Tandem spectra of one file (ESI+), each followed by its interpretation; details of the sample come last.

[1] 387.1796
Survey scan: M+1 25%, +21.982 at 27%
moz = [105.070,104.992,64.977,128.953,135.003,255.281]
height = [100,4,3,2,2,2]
assignment = ["C8H9+","","","","",""]
Result: Tentatively Cc1ccc(C2OC3COC(c4ccc(C)cc4)OC3C(C(O)CO)O2)cc1 (C22H26O6, [M+H]+). Observed at 286 s.
Ranked candidates for C22H26O6 [M+H]+: Cc1ccc(C2OC3COC(c4ccc(C)cc4)OC3C(C(O)CO)O2)cc1 0.57 | other 0.43

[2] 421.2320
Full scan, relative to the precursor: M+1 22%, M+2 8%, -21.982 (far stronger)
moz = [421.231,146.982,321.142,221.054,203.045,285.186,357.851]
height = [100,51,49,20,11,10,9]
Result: C18H39NaO7P+; most likely C18H39O7P as [M+Na]+. No structure assigned. Observed at 358 s.

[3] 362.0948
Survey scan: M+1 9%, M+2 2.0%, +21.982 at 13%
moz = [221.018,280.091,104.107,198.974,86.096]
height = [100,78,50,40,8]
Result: Low-mass fragments fit 104.107 C5H14NO+, 86.096 C5H12N+. Commonly read as 104.107 (choline), though other structures fit. No confident formula. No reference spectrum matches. Observed at 65 s.

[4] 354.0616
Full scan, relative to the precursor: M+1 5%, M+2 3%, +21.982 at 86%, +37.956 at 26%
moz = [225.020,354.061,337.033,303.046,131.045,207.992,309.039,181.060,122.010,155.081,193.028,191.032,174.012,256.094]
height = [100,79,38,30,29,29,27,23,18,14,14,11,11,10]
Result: Precursor loses CH3NO to 309.039, C5H7NO3 to 225.020. Low-mass fragments fit 155.081 C7H11N2O2+. No confident formula. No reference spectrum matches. Observed at 76 s.

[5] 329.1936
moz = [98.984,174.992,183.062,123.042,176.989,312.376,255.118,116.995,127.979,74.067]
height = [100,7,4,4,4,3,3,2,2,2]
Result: Formula candidates: C15H30NaO6+, score 0.09. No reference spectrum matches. The spectrum may be mixed. Observed at 313 s.

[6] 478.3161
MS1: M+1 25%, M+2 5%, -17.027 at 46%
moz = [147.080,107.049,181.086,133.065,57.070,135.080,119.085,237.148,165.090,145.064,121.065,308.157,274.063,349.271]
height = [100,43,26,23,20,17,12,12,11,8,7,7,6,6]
assignment = ["C10H11O+","C7H7O+","C10H13O3+","C9H9O+","C4H9+","C9H11O+","C9H11+","C14H21O3+","C10H13O2+","C10H9O+","C8H9O+","","",""]
Result: Ion formula probably C27H44NO6+. Observed at 380 s.

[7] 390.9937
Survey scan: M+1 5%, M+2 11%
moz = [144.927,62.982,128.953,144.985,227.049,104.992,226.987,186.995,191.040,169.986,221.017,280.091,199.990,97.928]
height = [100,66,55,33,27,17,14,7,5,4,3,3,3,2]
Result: Reads as inorganic or metal-containing ion. Observed at 71 s.

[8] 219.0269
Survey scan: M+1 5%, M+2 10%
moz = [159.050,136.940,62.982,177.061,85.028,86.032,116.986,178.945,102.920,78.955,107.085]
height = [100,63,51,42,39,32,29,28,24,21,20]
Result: Low-mass fragments fit 85.028 C4H5O2+. No confident formula. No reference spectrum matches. Observed at 74 s.

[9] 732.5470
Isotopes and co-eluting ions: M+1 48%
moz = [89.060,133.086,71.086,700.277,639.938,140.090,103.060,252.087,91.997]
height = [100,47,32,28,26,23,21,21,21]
assignment = ["C4H9O2+","C6H13O3+","C5H11+","","","","","C12H14NO5+",""]
Result: Ion formula probably C36H78NO13+. Observed at 384 s.

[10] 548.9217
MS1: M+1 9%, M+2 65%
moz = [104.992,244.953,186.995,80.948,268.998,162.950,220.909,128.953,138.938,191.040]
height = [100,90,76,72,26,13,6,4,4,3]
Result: Reads as salt cluster ion (C10H15O10Cl2Na8+). Observed at 65 s.

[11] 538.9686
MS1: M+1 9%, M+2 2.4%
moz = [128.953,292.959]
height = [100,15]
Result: Reads as inorganic or metal-containing ion. Observed at 70 s.

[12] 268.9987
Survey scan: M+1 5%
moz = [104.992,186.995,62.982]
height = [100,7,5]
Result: Reads as salt cluster ion (C6H9O6Na4+). Observed at 101 s.

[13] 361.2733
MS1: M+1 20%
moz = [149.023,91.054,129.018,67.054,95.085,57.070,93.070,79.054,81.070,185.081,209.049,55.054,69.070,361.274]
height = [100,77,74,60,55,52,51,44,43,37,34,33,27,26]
assignment = ["C8H5O3+","C7H7+","","C5H7+","C7H11+","C4H9+","C7H9+","C6H7+","C6H9+","","","C4H7+","C5H9+","C23H37O3+ precursor"]
Result: C23H37O3+; most likely C23H36O3 as [M+H]+. No structure assigned. Observed at 397 s.
Ranked candidates for C23H36O3 [M+H]+: O-Arachidonoyl Glycidol, CCCCCC=CCC=CCC=CCC=CCCCC(=O)OCC1CO1 0.06 | propanoyl (5Z,8Z,11Z,14Z)-icosa-5,8,11,14-tetraenoate, CCCCCC=CCC=CCC=CCC=CCCCC(=O)OC(=O)CC 0.06 | other 0.88

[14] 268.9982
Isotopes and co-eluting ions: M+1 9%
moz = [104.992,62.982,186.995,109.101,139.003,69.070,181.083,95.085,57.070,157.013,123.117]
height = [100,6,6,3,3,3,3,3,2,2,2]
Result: Reads as salt cluster ion (C6H9O6Na4+). Observed at 394 s.

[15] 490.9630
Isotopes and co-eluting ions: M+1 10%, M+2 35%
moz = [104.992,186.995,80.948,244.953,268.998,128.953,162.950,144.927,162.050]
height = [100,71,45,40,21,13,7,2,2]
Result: Reads as salt cluster ion (C10H15O10ClNa7+). Observed at 71 s.

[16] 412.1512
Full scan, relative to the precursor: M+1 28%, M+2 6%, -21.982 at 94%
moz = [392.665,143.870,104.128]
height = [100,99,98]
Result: The ion is C24H23NNaO4+. This ion alone may not settle the call. Much of the strong signal is not assigned to this ion. Observed at 357 s.

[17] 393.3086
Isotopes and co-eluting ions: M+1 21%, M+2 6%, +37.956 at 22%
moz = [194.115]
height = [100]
assignment = ["C9H17NNaO2+"]
Result: Tentatively Myristamidopropyl betaine, CCCCCCCCCCCCCC(=O)NCCC[N+](C)(C)CC(=O)[O-] or a related isomer (C21H42N2O3, [M+Na]+). Class: Carboxylic acids and derivatives. A better scan would help confirm this. Observed at 352 s.
Ranked candidates for C21H42N2O3 [M+Na]+: Myristamidopropyl betaine, CCCCCCCCCCCCCC(=O)NCCC[N+](C)(C)CC(=O)[O-] 0.69 | other 0.31

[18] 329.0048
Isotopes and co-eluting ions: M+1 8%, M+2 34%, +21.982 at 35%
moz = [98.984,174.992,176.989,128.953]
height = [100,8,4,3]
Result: Ion formula probably C9H19Cl3O4P+. What was isolated is the M+2 isotope of that ion. Observed at 265 s.

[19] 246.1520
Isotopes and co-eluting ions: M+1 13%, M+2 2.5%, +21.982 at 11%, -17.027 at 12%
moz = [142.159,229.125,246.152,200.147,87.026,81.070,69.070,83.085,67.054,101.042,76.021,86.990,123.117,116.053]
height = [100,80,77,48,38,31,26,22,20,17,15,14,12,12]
assignment = ["C9H20N+","C12H21O2S+ loss of NH3","C12H24NO2S+ precursor","C11H22NS+ loss of CH2O2","C4H7S+","C6H9+","C5H9+","C6H11+","C5H7+","C5H9S+","C2H6NS+","C3H3OS+","C9H15+","C5H10NS+"]
Result: Likely 2-octyl-1,3-thiazolidine-4-carboxylic acid, CCCCCCCCC1NC(C(=O)O)CS1 (C12H23NO2S, [M+H]+). Class: Carboxylic acids and derivatives. Observed at 291 s.
Ranked candidates for C12H23NO2S [M+H]+: 2-octyl-1,3-thiazolidine-4-carboxylic acid, CCCCCCCCC1NC(C(=O)O)CS1 0.70 | other 0.30

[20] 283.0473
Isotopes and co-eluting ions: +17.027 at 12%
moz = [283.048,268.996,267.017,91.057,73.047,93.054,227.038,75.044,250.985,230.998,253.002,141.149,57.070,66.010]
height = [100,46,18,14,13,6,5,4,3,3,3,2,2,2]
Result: Low-mass fragments fit 93.054 C3H9O3+, 75.044 C3H7O2+. No confident formula. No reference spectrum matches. Observed at 61 s.

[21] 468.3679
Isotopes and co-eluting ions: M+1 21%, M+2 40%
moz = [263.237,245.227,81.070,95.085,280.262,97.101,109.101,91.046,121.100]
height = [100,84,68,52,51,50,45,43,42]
assignment = ["C18H31O+","C18H29+","C6H9+","C7H11+","C18H34NO+","C7H13+","C8H13+","","C9H13+"]
Result: Ion formula probably C27H50NO5+. Observed at 317 s.

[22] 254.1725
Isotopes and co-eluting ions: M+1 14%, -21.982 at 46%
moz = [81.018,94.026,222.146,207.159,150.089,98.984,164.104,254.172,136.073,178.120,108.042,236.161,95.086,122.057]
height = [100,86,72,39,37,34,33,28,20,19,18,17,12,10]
assignment = ["","C3H5NNaO+","C11H21NNaO2+ loss of CH4O","","C7H13NNaO+","","C8H15NNaO+ loss of C4H10O2","C12H25NNaO3+ precursor","C6H11NNaO+","C9H17NNaO+ loss of C3H8O2","C4H7NNaO+","C12H23NNaO2+ loss of H2O","C7H11+","C5H9NNaO+"]
Result: Ion formula probably C12H25NNaO3+. Observed at 267 s.

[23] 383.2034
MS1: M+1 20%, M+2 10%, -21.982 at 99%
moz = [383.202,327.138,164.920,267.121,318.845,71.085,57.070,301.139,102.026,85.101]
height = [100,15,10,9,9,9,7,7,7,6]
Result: Ion formula probably C18H32NaO7+. Observed at 359 s.

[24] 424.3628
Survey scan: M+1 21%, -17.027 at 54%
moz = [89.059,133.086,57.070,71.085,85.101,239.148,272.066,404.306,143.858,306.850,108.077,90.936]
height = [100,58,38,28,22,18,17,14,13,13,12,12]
assignment = ["","","C4H9+","C5H11+","C6H13+","C10H23O6+","","","","","",""]
Result: Likely Laureth-5, CCCCCCCCCCCCOCCOCCOCCOCCOCCO or a close isomer (C22H46O6, [M+NH4]+). Class: Organooxygen compounds. Observed at 339 s.
Ranked candidates for C22H46O6 [M+NH4]+: Laureth-5, CCCCCCCCCCCCOCCOCCOCCOCCOCCO 0.71 | other 0.29

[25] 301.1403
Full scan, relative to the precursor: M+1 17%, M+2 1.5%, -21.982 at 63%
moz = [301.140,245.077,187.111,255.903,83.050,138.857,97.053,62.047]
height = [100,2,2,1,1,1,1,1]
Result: Ion formula probably C16H22NaO4+. Observed at 360 s.

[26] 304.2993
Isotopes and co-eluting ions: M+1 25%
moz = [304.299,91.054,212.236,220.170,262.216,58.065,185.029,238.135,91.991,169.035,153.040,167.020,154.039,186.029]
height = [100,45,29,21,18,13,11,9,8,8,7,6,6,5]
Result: Tentatively Benzododecinium, CCCCCCCCCCCC[N+](C)(C)Cc1ccccc1 or a related isomer (C21H38N, [M]+). Observed at 373 s.

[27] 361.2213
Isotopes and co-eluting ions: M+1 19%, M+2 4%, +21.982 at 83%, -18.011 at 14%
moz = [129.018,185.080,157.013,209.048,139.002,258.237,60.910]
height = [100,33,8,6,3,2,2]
assignment = ["C5H5O4+","C9H13O4+","C6H5O5+","","","",""]
Result: Likely Tributyl citrate, CCCCOC(=O)CC(O)(CC(=O)OCCCC)C(=O)OCCCC (C18H32O7, [M+H]+). Class: Carboxylic acids and derivatives. Observed at 360 s.
Ranked candidates for C18H32O7 [M+H]+: Tributyl citrate, CCCCOC(=O)CC(O)(CC(=O)OCCCC)C(=O)OCCCC 0.82 | tris(2-methylpropyl) 2-hydroxypropane-1,2,3-tricarboxylate, CC(C)COC(=O)CC(O)(CC(=O)OCC(C)C)C(=O)OCC(C)C 0.05 | other 0.13

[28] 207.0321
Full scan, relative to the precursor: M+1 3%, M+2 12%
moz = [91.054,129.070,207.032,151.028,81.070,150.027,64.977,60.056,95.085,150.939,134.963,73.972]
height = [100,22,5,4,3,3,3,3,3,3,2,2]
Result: Low-mass fragments fit 91.054 C7H7+. Commonly read as 91.054 (benzyl or tropylium), though other structures fit. No confident formula. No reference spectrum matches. Observed at 371 s.

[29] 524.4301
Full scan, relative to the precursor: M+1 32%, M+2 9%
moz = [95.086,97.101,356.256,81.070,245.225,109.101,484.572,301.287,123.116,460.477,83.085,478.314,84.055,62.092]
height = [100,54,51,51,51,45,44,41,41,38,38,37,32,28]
assignment = ["C7H11+","C7H13+","","C6H9+","C18H29+","C8H13+","","C22H37+","C9H15+","","C6H11+","","",""]
Result: Ion formula probably C31H58NO5+. Observed at 362 s.

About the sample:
Source: Homo sapiens
MS platform: Thermo Q Exactive Orbitrap
Material: lung cancer cells
Treatment: 13C3 serine tracer
Genotype: wild type
Strain: A549
Time: 24 hours
Method: reversed phase C18, positive mode
Dataset: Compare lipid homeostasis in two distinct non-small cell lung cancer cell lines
